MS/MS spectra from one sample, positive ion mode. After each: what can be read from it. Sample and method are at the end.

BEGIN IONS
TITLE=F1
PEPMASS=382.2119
160.0751 100 C10H10NO+
161.0792 14
213.1144 8
228.1384 38 C15H18NO+
262.0032 6
297.9781 8
306.0295 10
307.0015 36
308.0082 9
308.9973 13
314.1507 8
322.0253 12
325.9748 17
340.9994 15
END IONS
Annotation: C22H28N3O3+; most likely C22H27N3O3 as [M+H]+. No structure assigned. Retention time: 232 s.
Possible structures for C22H27N3O3 [M+H]+ (probability): 0.39 tryprostatin A, COc1ccc2c(CC3N=C(O)C4CCCN4C3=O)c(CC=C(C)C)[nH]c2c1 | 0.61 other

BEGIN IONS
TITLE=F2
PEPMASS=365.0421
262.0023 14 C13H7ClO4+•
263.0103 15 C13H8ClO4+
272.0674 8
286.0833 11 C16H14O5+•
291.0056 28 C14H8ClO5+ (C3H6O2 lost)
293.0029 8
306.0288 100 C15H11ClO5+•
307.0313 17
308.0261 30
317.9922 14 C15H7ClO6+•
321.0528 8
333.0162 48 C16H10ClO6+ (CH4O lost)
334.0194 8
335.0135 14
END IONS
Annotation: C17H14ClO7+; most likely C17H13ClO7 as [M+H]+. No structure assigned. Retention time: 241 s.
Possible structures for C17H13ClO7 [M+H]+ (probability): 0.10 COC(=O)C1=CC(=O)C=C(OC)C12Oc1c(Cl)c(C)cc(O)c1C2=O | 0.06 COC(=O)C1=CC(=O)C=C(OC)C12Oc1cc(C)c(Cl)c(O)c1C2=O | 0.84 other

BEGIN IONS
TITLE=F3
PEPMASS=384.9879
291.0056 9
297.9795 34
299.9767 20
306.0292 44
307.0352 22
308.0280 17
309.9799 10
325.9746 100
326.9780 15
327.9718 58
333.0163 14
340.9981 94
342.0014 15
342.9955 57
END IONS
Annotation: Tentative composition C16H11Cl2O7+. Retention time: 230 s.

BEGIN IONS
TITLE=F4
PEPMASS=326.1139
181.0758 32 C12H9N2+
182.0767 6
209.0709 38 C13H9N2O+
210.0738 4
227.0818 100 C13H11N2O2+ (C4H5NO2 lost)
228.0845 12
237.0657 8 C14H9N2O2+ (C3H7NO2 lost)
255.0765 15 C14H11N2O3+ (C3H5NO lost)
END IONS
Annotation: C17H16N3O4+; most likely C17H15N3O4 as [M+H]+. No structure assigned. Retention time: 232 s.

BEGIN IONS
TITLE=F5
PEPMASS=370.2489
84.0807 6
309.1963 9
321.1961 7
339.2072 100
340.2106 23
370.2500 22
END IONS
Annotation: C22H32N3O2+; most likely C22H31N3O2 as [M+H]+. No structure assigned. Retention time: 226 s.

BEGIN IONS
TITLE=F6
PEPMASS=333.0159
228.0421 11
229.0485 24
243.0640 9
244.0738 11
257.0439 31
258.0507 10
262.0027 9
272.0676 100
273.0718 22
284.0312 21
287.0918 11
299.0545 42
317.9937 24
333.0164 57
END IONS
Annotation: Tentative composition C16H10ClO6+. This ion alone may not settle the call. Some main peaks are unassigned, so the spectrum may be mixed. Retention time: 241 s.

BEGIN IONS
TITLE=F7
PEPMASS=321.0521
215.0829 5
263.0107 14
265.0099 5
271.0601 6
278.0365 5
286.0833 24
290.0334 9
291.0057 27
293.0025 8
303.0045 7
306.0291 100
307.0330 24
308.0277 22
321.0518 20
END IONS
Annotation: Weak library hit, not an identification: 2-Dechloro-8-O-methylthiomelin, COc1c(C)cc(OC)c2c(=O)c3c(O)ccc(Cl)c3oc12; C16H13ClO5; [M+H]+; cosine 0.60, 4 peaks. Retention time: 241 s.

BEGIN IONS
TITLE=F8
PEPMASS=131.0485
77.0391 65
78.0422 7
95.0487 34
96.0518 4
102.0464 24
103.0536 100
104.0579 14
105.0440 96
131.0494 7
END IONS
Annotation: Mass differences fit CO to 103.0536. Small ions: 103.0536 C8H7+. Retention time: 227 s.

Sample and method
Source: Aspergillus flavipes
Acquired on: impact HD
Preparation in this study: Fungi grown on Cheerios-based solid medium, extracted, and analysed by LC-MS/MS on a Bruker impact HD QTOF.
Material: fungal culture extract
Medium: Cheerios-based medium
Data set: Metabolomic fungi samples grown on a Cheerios-based medium UPDATED
